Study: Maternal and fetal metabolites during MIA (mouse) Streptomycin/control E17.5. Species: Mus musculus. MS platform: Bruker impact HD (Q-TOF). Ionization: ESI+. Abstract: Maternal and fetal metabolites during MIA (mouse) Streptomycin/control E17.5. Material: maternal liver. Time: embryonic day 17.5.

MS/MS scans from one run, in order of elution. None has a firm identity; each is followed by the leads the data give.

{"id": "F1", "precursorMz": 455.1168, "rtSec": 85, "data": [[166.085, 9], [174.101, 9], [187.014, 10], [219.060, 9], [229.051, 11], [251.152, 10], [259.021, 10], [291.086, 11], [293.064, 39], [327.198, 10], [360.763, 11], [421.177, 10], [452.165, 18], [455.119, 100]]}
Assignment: Tentative composition C18H24NaO12+.

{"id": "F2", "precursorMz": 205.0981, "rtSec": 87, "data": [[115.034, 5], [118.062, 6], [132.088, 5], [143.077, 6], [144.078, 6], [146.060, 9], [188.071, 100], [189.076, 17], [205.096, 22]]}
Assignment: Likely Tryptophan, NC(Cc1c[nH]c2ccccc12)C(=O)O (C11H12N2O2, [M+H]+). A better scan would help confirm this. (p = 0.79).
Fragment ions: 146.060: C9H8NO+; 188.071: C11H10NO2+; 205.096: C11H13N2O2+ (precursor)
Candidates for C11H12N2O2 [M+H]+, with the chance of each: Tryptophan, NC(Cc1c[nH]c2ccccc12)C(=O)O, p=0.79; something else, p=0.21

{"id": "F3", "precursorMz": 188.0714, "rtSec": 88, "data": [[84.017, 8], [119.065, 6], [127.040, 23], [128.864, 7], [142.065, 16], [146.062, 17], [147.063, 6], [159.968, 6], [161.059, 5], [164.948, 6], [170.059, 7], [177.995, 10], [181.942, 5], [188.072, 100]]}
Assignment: The ion is C11H10NO2+.

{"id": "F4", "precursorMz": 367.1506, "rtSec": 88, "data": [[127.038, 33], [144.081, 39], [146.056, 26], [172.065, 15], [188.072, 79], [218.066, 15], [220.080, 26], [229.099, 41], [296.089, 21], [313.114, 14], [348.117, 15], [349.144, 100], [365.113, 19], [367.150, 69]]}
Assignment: Tentative composition C17H23N2O7+. (p = 0.59).
Fragment ions: 127.038: C6H7O3+; 144.081: C10H10N+; 188.072: C11H10NO2+; 218.066: C8H12NO6+; 229.099: C13H13N2O2+; 367.150: C17H23N2O7+ (precursor)
Candidates for C17H22N2O7 [M+H]+, with the chance of each: N-(1-Deoxy-1-fructosyl)tryptophan, O=C(O)C(Cc1c[nH]c2ccccc12)NCC1(O)OC(CO)C(O)C1O, p=0.20; O=C(O)C(Cc1c[nH]c2ccccc12)NCC(=O)C(O)C(O)C(O)CO, p=0.11; O=C(O)C(Cc1c[nH]c2ccccc12)NCC1(O)OCC(O)C(O)C1O, p=0.05; NC(Cc1c[nH]c2ccccc12)C(=O)C(=O)C(O)C(O)C(O)C(O)CO, p=0.03; something else, p=0.61

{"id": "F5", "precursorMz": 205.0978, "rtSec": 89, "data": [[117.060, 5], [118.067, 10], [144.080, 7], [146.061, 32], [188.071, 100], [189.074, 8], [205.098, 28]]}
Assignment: Ion C11H13N2O2+, likely [M+H]+ of C11H12N2O2; structure open. A better scan would help confirm this. (p = 0.90).
Fragment ions: 144.080: C10H10N+; 146.061: C9H8NO+; 188.071: C11H10NO2+; 205.098: C11H13N2O2+ (precursor)
Candidates for C11H12N2O2 [M+H]+, with the chance of each: Tryptophan, NC(Cc1c[nH]c2ccccc12)C(=O)O, p=0.37; 2-(1H-indol-3-ylmethylamino)acetic acid, O=C(O)CNCc1c[nH]c2ccccc12, p=0.18; something else, p=0.45

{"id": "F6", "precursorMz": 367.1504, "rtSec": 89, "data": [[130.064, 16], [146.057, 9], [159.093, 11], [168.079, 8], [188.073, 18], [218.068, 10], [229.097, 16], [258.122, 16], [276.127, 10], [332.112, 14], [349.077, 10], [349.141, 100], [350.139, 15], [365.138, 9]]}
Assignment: [M+H]+ of C17H22N2O7; a weak lead is 1-beta-D-Glucopyranosyl-L-tryptophan, NC(Cc1cn(C2OC(CO)C(O)C(O)C2O)c2ccccc12)C(=O)O or something close to it. A better scan would help confirm this. (p = 0.54).
Fragment ions: 159.093: C10H11N2+; 229.097: C13H13N2O2+; 332.112: C17H18NO6+; 349.141: C17H21N2O6+
Candidates for C17H22N2O7 [M+H]+, with the chance of each: 1-beta-D-Glucopyranosyl-L-tryptophan, NC(Cc1cn(C2OC(CO)C(O)C(O)C2O)c2ccccc12)C(=O)O, p=0.35; O=C(O)C(Cc1c[nH]c2ccccc12)NCC(=O)C(O)C(O)C(O)CO, p=0.09; N-(1-Deoxy-1-fructosyl)tryptophan, O=C(O)C(Cc1c[nH]c2ccccc12)NCC1(O)OC(CO)C(O)C1O, p=0.03; something else, p=0.53

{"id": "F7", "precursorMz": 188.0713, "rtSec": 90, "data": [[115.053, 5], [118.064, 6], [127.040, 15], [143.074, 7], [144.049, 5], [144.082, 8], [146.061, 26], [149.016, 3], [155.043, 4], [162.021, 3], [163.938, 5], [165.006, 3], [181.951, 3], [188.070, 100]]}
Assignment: The ion is C11H10NO2+.

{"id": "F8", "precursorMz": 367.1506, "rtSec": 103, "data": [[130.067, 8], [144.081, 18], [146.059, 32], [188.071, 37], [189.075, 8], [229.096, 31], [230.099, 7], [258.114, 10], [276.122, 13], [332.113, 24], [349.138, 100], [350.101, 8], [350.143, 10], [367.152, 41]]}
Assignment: Ion C17H23N2O7+, likely [M+H]+ of C17H22N2O7; structure open. (p = 0.78).
Fragment ions: 144.081: C10H10N+; 146.059: C9H8NO+; 188.071: C11H10NO2+; 229.096: C13H13N2O2+; 258.114: C15H16NO3+; 276.122: C15H18NO4+; 332.113: C17H18NO6+; 349.138: C17H21N2O6+; 367.152: C17H23N2O7+ (precursor)
Candidates for C17H22N2O7 [M+H]+, with the chance of each: N-(1-Deoxy-1-fructosyl)tryptophan, O=C(O)C(Cc1c[nH]c2ccccc12)NCC1(O)OC(CO)C(O)C1O, p=0.31; O=C(O)C(Cc1c[nH]c2ccccc12)NCC1(O)OCC(O)C(O)C1O, p=0.09; O=C(O)C(Cc1c[nH]c2ccccc12)NC1(CO)OC(CO)C(O)C1O, p=0.05; something else, p=0.55

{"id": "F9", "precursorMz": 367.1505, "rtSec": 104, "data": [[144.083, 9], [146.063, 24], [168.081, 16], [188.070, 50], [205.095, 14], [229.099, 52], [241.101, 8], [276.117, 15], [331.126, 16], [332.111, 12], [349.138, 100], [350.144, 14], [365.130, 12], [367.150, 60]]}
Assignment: [M+H]+ of C17H22N2O7; a weak lead is 1-beta-D-Glucopyranosyl-L-tryptophan, NC(Cc1cn(C2OC(CO)C(O)C(O)C2O)c2ccccc12)C(=O)O or something close to it. A better scan would help confirm this. (p = 0.54).
Fragment ions: 168.081: C12H10N+; 188.070: C11H10NO2+; 229.099: C13H13N2O2+; 349.138: C17H21N2O6+; 367.150: C17H23N2O7+ (precursor)
Candidates for C17H22N2O7 [M+H]+, with the chance of each: 1-beta-D-Glucopyranosyl-L-tryptophan, NC(Cc1cn(C2OC(CO)C(O)C(O)C2O)c2ccccc12)C(=O)O, p=0.37; N-(1-Deoxy-1-fructosyl)tryptophan, O=C(O)C(Cc1c[nH]c2ccccc12)NCC1(O)OC(CO)C(O)C1O, p=0.07; something else, p=0.56

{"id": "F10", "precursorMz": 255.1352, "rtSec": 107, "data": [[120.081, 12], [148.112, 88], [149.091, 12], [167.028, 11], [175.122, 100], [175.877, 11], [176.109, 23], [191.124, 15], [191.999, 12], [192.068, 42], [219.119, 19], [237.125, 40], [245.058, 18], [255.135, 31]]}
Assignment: Tentatively pyrraline, NC(CCCCn1c(C=O)ccc1CO)C(=O)O (C12H18N2O4, [M+H]+). (p = 0.56).
Fragment ions: 120.081: C8H10N+; 148.112: C10H14N+; 149.091: C5H13N2O3+; 175.122: C11H15N2+; 237.125: C12H17N2O3+; 255.135: C12H19N2O4+ (precursor)
Candidates for C12H18N2O4 [M+H]+, with the chance of each: pyrraline, NC(CCCCn1c(C=O)ccc1CO)C(=O)O, p=0.56; something else, p=0.44

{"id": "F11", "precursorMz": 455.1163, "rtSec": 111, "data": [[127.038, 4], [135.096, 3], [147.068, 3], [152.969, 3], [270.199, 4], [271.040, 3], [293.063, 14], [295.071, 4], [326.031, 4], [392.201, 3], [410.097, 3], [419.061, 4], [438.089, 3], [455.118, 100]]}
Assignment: The ion is C18H24NaO12+. This ion alone may not settle the call.

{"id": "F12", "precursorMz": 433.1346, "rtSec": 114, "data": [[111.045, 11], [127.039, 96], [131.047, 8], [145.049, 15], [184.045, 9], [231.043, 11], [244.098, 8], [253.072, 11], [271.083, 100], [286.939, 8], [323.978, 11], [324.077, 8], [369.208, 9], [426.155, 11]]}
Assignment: Ion C18H25O12+, likely [M+H]+ of C18H24O12; structure open. (p = 0.72).
Fragment ions: 111.045: C6H7O2+; 127.039: C6H7O3+; 145.049: C6H9O4+; 253.072: C12H13O6+; 271.083: C12H15O7+

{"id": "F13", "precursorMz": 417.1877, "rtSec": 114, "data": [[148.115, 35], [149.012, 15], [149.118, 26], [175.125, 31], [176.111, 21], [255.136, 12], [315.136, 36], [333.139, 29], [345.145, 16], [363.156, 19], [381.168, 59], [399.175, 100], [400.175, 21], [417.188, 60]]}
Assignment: Precursor loses 2 H2O to 381.168, 3 H2O to 363.156, C6H10O5 to 255.136. By mass alone: 149.118 C7H17O3+.

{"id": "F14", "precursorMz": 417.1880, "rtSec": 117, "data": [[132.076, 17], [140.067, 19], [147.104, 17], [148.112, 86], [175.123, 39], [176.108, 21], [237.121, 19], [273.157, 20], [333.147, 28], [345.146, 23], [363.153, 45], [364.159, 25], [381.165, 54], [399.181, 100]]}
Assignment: Ranked ion formulas (unconfirmed): C22H24F3N4O+ (92% of fragment height). The first would be C22H23F3N4O as [M+H]+. Assuming C22H24F3N4O+: fragments: 399.181 C22H22F3N4+, 333.147 C20H20F3O+, 273.157 C14H20F3N2+, 176.108 C11H14NO+, 175.123 C11H15N2+, 148.112 C10H14N+, 147.104 C5H12FN4+, 140.067 C5H9F3N+.

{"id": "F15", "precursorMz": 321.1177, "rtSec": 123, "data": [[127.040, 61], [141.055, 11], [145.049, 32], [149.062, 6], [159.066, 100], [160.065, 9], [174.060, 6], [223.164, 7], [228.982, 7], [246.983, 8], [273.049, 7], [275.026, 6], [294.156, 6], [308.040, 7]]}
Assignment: Ion C13H21O9+, likely [M+H]+ of C13H20O9; structure open. (p = 0.81).
Fragment ions: 127.040: C6H7O3+; 141.055: C7H9O3+; 145.049: C6H9O4+; 159.066: C7H11O4+

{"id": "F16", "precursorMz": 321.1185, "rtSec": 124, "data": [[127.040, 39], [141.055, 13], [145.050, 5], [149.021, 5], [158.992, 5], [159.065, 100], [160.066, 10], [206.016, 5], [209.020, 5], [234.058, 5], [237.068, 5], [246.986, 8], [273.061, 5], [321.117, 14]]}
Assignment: Ion C13H21O9+, likely [M+H]+ of C13H20O9; structure open. (p = 0.89).
Fragment ions: 127.040: C6H7O3+; 141.055: C7H9O3+; 145.050: C6H9O4+; 158.992: C5H3O6+; 159.065: C7H11O4+; 273.061: C11H13O8+; 321.117: C13H21O9+ (precursor)
Candidates for C13H20O9 [M+H]+, with the chance of each: COC1=CC(=O)OC(C)C1OC1OC(CO)C(O)C(O)C1O (in silico), p=0.16; something else, p=0.84

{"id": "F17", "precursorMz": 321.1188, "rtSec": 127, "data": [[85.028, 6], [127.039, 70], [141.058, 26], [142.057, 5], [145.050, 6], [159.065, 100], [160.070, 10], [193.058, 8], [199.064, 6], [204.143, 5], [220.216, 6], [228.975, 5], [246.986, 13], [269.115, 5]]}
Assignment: Ion C13H21O9+, likely [M+H]+ of C13H20O9; structure open. A better scan would help confirm this. (p = 0.75).
Fragment ions: 85.028: C4H5O2+; 127.039: C6H7O3+; 145.050: C6H9O4+; 159.065: C7H11O4+

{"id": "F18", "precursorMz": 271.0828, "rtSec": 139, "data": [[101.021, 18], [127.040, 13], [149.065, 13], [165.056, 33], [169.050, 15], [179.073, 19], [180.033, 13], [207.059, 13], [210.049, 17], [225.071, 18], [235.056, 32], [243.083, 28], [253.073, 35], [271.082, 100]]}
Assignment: Precursor loses H2O to 253.073.

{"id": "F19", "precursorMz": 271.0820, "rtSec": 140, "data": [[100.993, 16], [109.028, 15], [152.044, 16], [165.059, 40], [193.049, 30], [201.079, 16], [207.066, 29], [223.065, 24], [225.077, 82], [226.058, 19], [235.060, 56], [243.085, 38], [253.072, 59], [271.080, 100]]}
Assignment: The ion is C12H15O7+.

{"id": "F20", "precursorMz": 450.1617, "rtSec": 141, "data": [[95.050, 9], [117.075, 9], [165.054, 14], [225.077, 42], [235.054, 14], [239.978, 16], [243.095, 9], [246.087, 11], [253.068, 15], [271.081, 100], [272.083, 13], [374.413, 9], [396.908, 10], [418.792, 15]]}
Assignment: Ion C18H28NO12+, likely [M+NH4]+ of C18H24O12; structure open. This ion alone may not settle the call. (p = 0.73).
Fragment ions: 95.050: C6H7O+; 165.054: C9H9O3+; 225.077: C11H13O5+; 271.081: C12H15O7+

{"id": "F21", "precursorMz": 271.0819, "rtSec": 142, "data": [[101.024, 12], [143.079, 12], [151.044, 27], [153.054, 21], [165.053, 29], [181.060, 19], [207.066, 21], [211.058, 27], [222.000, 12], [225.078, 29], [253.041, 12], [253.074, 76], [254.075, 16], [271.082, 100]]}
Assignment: Tentative composition C12H15O7+.

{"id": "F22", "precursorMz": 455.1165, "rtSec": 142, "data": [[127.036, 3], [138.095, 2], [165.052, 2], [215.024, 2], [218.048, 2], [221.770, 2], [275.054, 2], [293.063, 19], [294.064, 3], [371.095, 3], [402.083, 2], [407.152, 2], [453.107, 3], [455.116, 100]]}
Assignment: Ion C18H24NaO12+, likely [M+Na]+ of C18H24O12; structure open. (p = 0.79).
Fragment ions: 127.036: C4H8NaO3+; 165.052: C7H10NaO3+; 275.054: C12H12NaO6+; 293.063: C12H14NaO7+; 371.095: C14H20NaO10+; 455.116: C18H24NaO12+ (precursor)
Candidates for C18H24O12 [M+Na]+, with the chance of each: Asperulosidic acid, CC(=O)OCC1=CC(O)C2C(C(=O)O)=COC(OC3OC(CO)C(O)C(O)C3O)C12, p=0.22; Griselinoside, COC(=O)C1=COC(OC2OC(CO)C(O)C(O)C2O)C2C(C(=O)OC)CC(=O)C12, p=0.20; something else, p=0.58

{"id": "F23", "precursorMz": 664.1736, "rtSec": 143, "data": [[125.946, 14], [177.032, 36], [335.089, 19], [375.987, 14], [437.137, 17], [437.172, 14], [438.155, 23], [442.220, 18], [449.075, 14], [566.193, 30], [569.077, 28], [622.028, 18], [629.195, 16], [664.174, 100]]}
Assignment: Precursor loses H3PO4 to 566.193.

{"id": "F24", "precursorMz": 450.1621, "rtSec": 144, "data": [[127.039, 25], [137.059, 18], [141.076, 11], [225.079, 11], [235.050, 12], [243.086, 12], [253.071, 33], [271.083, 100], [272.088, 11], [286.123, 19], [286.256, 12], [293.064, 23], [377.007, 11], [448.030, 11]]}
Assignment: Ion C18H28NO12+, likely [M+NH4]+ of C18H24O12; structure open. This ion alone may not settle the call. (p = 0.73).
Fragment ions: 127.039: C6H7O3+; 243.086: C11H15O6+; 253.071: C12H13O6+; 271.083: C12H15O7+

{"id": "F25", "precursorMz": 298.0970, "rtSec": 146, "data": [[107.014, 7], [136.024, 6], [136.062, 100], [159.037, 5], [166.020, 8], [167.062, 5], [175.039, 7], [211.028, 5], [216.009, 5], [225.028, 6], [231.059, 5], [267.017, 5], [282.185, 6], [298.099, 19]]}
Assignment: [M+H]+ of C11H15N5O3S; a weak lead is 5'-methylthioadenosine, CSCC1OC(n2cnc3c(N)ncnc32)C(O)C1O or something close to it. A better scan would help confirm this. (p = 0.55).
Fragment ions: 136.062: C5H6N5+; 211.028: C7H7N4O2S+; 298.099: C11H16N5O3S+ (precursor)
Candidates for C11H15N5O3S [M+H]+, with the chance of each: 5'-methylthioadenosine, CSCC1OC(n2cnc3c(N)ncnc32)C(O)C1O, p=0.31; CSC1C(O)C(CO)OC1n1cnc2c(N)ncnc21, p=0.08; CC1(n2cnc3c(N)ncnc32)OC(CO)C(O)C1S, p=0.03; something else, p=0.58

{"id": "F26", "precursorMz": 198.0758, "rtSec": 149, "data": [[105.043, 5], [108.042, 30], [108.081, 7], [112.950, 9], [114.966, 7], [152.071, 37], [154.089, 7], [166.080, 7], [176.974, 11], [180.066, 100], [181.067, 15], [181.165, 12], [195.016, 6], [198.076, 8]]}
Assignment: Tentative composition C9H12NO4+. This ion alone may not settle the call. (p = 0.84).
Fragment ions: 108.081: C7H10N+; 152.071: C8H10NO2+; 180.066: C9H10NO3+; 198.076: C9H12NO4+ (precursor)

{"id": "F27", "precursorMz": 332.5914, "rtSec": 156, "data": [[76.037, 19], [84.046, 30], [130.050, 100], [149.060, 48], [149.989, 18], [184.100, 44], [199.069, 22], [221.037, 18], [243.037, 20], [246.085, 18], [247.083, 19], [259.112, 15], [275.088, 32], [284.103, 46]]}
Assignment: By mass alone: 130.050 C5H8NO3+, 84.046 C4H6NO+. Commonly read as 84.046 (glutamate or glutamine fragment), though other structures fit.

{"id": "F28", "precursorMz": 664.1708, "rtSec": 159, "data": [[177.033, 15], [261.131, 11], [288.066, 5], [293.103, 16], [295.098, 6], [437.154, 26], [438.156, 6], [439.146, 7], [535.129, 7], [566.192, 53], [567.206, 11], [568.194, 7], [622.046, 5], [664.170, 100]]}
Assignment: Precursor loses H3PO4 to 566.192, C5H7NO3 to 535.129.

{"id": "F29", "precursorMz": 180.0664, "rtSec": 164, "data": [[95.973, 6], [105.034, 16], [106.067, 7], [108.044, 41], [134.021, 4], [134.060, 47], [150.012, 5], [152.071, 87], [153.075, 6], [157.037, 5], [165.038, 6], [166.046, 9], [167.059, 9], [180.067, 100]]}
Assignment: Ion C9H10NO3+, likely [M+H]+ of C9H9NO3; structure open. (p = 0.86).
Fragment ions: 105.034: C7H5O+; 106.067: C7H8N+; 108.044: C6H6NO+; 134.060: C8H8NO+; 152.071: C8H10NO2+; 180.067: C9H10NO3+ (precursor)
